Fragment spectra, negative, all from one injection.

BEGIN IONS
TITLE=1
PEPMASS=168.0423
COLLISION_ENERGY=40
78.9579 100 O3P- (loss of C4H11NO)
94.9236 3
100.0393 3
152.0744 5
END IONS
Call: Ion C4H11NO4P-, likely [M-H]- of C4H12NO4P; structure open. Likely class: Organic phosphoric acids and derivatives. (p = 0.72). Observed at 1.2 min.
Ranked candidates for C4H12NO4P [M-H]-: Demanyl phosphate, CN(C)CCOP(=O)(O)O 0.25 | (2-amino-2-methylpropyl) dihydrogen phosphate, CC(C)(N)COP(=O)(O)O 0.06 | other 0.69

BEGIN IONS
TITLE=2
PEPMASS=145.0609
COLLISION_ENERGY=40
69.0159 6
89.0232 100 C3H5O3- (loss of C2H4N2)
102.0552 49 C4H8NO2- (loss of HNCO)
128.0345 35 C5H6NO3- (loss of NH3)
END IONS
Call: Ion C5H9N2O3-, likely [M-H]- of C5H10N2O3; structure open. (p = 0.87). Observed at 1.2 min.

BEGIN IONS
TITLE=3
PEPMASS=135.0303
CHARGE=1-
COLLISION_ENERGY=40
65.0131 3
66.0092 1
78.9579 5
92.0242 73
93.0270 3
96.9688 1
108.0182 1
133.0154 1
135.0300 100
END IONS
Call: Ion formula probably C4H7O5-. Another ion of the same compound would help confirm this. Observed at 1.2 min.

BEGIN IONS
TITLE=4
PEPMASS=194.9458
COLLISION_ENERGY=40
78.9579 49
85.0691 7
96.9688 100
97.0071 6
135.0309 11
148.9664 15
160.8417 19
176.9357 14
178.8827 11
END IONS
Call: Reads as inorganic or metal-containing ion. (p = 0.80). Observed at 1.2 min.

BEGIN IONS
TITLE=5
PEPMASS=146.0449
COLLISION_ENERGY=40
61.9875 6
63.9149 4
89.0233 100 C3H5O3- (loss of C2H3NO)
102.0550 44 C4H8NO2- (loss of CO2)
128.0149 5
128.0341 21 C5H6NO3- (loss of H2O)
138.9583 4
146.0443 16 C5H8NO4- precursor
END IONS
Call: Ion C5H8NO4-, likely [M-H]- of C5H9NO4; structure open. (p = 0.90). Observed at 1.2 min.
Ranked candidates for C5H9NO4 [M-H]-: glutamic acid, NC(CCC(=O)O)C(=O)O 0.39 | other 0.61

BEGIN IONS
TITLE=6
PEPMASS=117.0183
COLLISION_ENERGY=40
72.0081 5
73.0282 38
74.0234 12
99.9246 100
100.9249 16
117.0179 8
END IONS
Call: Precursor loses CO2 to 73.0282. The spectrum may be mixed. Observed at 1.2 min.

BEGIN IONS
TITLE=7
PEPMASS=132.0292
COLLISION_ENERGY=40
71.0127 28 C3H3O2- (loss of CH3NO2)
78.9581 21
88.0392 100 C3H6NO2- (loss of CO2)
96.9685 77
114.0201 12
115.0025 77 C4H3O4- (loss of NH3)
115.9193 12
119.1257 9
132.0294 50 C4H6NO4- precursor
END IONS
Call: Tentatively Aspartic acid, NC(CC(=O)O)C(=O)O (C4H7NO4, [M-H]-). Likely class: Carboxylic acids and derivatives. (p = 0.66). Observed at 1.2 min.
Ranked candidates for C4H7NO4 [M-H]-: Aspartic acid, NC(CC(=O)O)C(=O)O 0.66 | other 0.34

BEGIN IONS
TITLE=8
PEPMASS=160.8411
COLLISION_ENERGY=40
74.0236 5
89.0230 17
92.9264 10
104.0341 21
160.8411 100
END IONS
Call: Reads as inorganic or metal-containing ion. This scan alone may not settle the call. (p = 0.76). Observed at 1.2 min.

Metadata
Organism: Homo sapiens
Acquired on: Thermo Q Exactive HF-X Orbitrap
Preparation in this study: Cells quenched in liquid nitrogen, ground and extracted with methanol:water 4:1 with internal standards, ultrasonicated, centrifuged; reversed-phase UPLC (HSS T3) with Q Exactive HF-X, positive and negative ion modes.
Sample metadata: material: gastric cancer cells; genotype: non-targeting control shRNA; method: negative ion mode; strain: SNU-668 Erastin-resistant; chromatography: Reversed phase; ACQUITY UPLC HSS T3 (100 x 2.1 mm, 1.8 µm)
Project: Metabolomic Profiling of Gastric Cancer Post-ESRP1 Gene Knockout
